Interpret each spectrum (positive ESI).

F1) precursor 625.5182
67.054 5 C5H7+
91.055 5 C7H7+
93.071 4 C7H9+
95.086 4 C7H11+
107.087 3 C8H11+
109.102 6 C8H13+
119.087 5 C9H11+
123.118 4 C9H15+
131.087 7
145.103 6
147.118 4 C11H15+
159.116 3 C12H15+
203.177 5
339.290 24 C21H39O3+
340.293 9
341.305 39 C21H41O3+
342.308 9
625.519 100 C39H70NaO4+ precursor
What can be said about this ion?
Best ion formula, uncertain: C39H70NaO4+. This ion alone may not settle the call. (p = 0.52). It comes off at 13.1 min. Energy setting: 15.

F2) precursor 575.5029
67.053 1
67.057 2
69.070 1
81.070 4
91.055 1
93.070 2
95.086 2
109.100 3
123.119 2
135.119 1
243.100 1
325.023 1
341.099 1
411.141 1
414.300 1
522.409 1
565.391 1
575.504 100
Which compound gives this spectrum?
Best ion formula, uncertain: C37H67O4+. The call may need more than this one scan. It comes off at 13.1 min. Energy setting: 15.

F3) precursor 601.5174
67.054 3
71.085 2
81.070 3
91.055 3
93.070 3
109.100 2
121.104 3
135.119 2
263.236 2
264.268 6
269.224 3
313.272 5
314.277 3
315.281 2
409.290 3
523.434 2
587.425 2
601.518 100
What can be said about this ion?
Best ion formula, uncertain: C39H69O4+. A better scan would help confirm this. It comes off at 13.1 min. Energy setting: 15.

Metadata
Mass spectrometer: Waters SYNAPT G2-S
